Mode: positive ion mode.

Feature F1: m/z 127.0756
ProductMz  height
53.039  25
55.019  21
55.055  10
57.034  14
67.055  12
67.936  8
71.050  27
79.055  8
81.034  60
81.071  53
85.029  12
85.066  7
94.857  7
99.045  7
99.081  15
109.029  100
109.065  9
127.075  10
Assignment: Neutral losses: CO to 99.081, C3H6 to 85.029, CH2O2 to 81.071, C2H6O to 81.034. Fragment formulas: 81.071 C6H9+, 81.034 C5H5O+, 71.050 C4H7O+, 53.039 C4H5+. The ion is C7H11O2+. (p = 0.99). Observed at 1.6 min.

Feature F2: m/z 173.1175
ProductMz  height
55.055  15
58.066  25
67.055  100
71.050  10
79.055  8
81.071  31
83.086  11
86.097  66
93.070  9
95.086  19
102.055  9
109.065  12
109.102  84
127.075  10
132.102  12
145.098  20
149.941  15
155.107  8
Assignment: Neutral losses: CH2O2 + H2O to 109.102. Observed at 1.7 min.

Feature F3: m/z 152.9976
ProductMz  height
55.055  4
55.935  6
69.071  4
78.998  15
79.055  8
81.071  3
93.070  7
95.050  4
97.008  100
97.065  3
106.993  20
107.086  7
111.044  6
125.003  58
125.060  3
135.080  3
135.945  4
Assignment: Reads as metal adduct ion. (p = 0.77). Observed at 1.8 min.

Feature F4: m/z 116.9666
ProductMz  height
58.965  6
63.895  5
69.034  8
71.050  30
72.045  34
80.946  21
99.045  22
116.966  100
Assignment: Neutral losses: 2 H2O to 80.946. Observed at 2.0 min.

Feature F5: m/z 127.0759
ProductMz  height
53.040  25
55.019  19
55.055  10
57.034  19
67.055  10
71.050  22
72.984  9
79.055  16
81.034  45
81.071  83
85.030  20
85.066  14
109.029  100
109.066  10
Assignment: Neutral losses: C2H2O to 85.066, C3H6 to 85.030, CH2O2 to 81.071, C2H6O to 81.034. Main product ions: 81.071 C6H9+, 81.034 C5H5O+. The ion is C7H11O2+. (p = 0.99). Observed at 3.3 min.

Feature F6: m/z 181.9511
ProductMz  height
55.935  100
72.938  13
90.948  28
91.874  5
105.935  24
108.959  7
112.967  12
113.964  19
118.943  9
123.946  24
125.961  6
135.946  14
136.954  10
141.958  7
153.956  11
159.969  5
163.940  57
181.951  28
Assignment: Reads as inorganic or metal-containing ion. (p = 0.80). Observed at 3.9 min.

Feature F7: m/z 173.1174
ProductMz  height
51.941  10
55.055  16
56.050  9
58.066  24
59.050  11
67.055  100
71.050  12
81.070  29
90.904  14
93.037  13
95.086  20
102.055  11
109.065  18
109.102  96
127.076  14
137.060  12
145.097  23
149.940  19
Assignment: Neutral losses: C2H6O to 127.076, CH2O2 + H2O to 109.102. Assigned ions: 109.102 C8H13+, 81.070 C6H9+, 67.055 C5H7+. Likely formula C9H16O3 ([M+H]+, ion C9H17O3+). (p = 0.89). Observed at 4.0 min.

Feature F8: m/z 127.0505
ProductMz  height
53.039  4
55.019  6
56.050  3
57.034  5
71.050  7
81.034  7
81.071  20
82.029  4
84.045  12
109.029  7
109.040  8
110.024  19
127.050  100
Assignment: Neutral losses: NH3 to 110.024, H2O to 109.040, HNCO to 84.045, CH3NO to 82.029. Likely Thymine, Cc1cnc(O)nc1O (C5H6N2O2, [M+H]+). (p = 0.86). Observed at 4.3 min.
Candidates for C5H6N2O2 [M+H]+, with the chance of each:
- Thymine, Cc1cnc(O)nc1O (86%)
- none of these (14%)

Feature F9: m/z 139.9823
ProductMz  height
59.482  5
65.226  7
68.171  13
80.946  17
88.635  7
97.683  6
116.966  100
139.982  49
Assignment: Reads as inorganic or metal-containing ion. A better scan would help confirm this. (p = 0.78). Observed at 4.6 min.

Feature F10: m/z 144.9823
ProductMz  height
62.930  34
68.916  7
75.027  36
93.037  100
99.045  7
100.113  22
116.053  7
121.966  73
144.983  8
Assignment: No confident match or formula. Observed at 5.0 min.

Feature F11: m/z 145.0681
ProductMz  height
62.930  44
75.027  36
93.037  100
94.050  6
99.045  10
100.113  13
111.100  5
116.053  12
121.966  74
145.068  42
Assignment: Not annotated. Observed at 5.2 min.

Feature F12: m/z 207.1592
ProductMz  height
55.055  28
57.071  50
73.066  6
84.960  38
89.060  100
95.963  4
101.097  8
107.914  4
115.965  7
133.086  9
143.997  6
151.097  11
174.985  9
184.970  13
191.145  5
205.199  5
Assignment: Neutral losses: C4H8 to 151.097. Likely Triethylene glycol monobutyl ether, CCCCOCCOCCOCCO (C10H22O4, [M+H]+). Class: Organooxygen compounds. (p = 0.84). Observed at 5.6 min.
Candidates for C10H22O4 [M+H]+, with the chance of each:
- Triethylene glycol monobutyl ether, CCCCOCCOCCOCCO (84%)
- none of these (16%)

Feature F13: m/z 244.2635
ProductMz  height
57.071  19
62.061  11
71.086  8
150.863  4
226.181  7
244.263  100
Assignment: Peaks explained: 71.086 C5H11+, 62.061 C2H8NO+, 57.071 C4H9+. Likely formula C15H33NO ([M+H]+, ion C15H34NO+). (p = 0.83). Observed at 7.3 min.
Candidates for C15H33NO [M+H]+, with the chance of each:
- laurixamine, CCCCCCCCCCCCOCCCN (31%)
- 2-(11-methyldodecoxy)ethanamine, CC(C)CCCCCCCCCCOCCN (7%)
- 2-tridecoxyethanamine, CCCCCCCCCCCCCOCCN (7%)
- none of these (55%)

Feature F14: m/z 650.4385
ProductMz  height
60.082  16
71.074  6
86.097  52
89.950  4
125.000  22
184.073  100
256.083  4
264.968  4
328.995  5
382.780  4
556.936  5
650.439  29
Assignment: A weak lead: PC 25:1;O, C33H65NO9P, [M]+. (p = 0.70). Observed at 7.9 min.

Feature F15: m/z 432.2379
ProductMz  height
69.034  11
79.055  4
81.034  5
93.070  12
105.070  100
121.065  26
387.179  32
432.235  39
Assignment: Tentative composition C24H34NO6+. (p = 0.85). Observed at 7.9 min.

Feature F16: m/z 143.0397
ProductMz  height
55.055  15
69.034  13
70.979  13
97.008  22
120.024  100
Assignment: Not annotated. Observed at 8.3 min.

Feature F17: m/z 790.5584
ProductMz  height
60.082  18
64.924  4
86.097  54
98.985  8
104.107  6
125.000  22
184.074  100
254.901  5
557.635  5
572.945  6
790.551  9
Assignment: A weak lead: PC 34:2;O2, C42H80NO10P, [M+H]+. (p = 0.63). Observed at 8.4 min.

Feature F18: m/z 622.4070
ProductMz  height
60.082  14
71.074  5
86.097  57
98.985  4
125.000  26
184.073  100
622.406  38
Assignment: Peaks explained: 184.073 C5H15NO4P+, 86.097 C5H12N+. The ion is C31H61NO9P+. (p = 0.98). Observed at 9.9 min.

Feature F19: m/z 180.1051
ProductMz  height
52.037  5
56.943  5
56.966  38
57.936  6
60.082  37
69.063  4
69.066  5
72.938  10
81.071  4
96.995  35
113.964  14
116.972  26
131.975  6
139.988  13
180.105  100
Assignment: No annotation. Observed at 10.0 min.

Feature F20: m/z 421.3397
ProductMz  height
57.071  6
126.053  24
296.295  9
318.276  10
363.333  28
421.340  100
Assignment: The ion is C23H46N2NaO3+. (p = 0.92). Observed at 10.5 min.

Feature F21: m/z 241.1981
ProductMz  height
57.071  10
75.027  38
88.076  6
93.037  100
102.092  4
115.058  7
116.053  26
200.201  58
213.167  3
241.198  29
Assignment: No annotation. Observed at 10.5 min.

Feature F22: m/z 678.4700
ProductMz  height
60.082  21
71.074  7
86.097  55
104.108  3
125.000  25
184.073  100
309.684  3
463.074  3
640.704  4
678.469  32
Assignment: Main product ions: 184.073 C5H15NO4P+, 125.000 C2H6O4P+, 86.097 C5H12N+, 60.082 C3H10N+. Likely formula C35H68NO9P ([M+H]+, ion C35H69NO9P+). (p = 0.81). Observed at 11.0 min.

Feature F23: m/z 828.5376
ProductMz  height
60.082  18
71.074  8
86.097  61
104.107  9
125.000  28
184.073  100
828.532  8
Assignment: Probably PC 36:5;O3, C44H78NO11P, as [M+H]+. (p = 0.80). Observed at 11.2 min.

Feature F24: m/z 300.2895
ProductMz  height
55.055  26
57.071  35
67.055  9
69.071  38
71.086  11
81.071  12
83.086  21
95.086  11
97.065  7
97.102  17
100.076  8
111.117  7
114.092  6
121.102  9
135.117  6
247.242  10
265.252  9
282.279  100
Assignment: The ion is C18H38NO2+. (p = 1.00). Observed at 11.3 min.

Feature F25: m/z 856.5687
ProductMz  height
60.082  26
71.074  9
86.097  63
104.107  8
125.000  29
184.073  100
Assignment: Not annotated. Observed at 12.3 min.

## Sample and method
Acquired on: Q Exactive
Run type: pooled QC
Study: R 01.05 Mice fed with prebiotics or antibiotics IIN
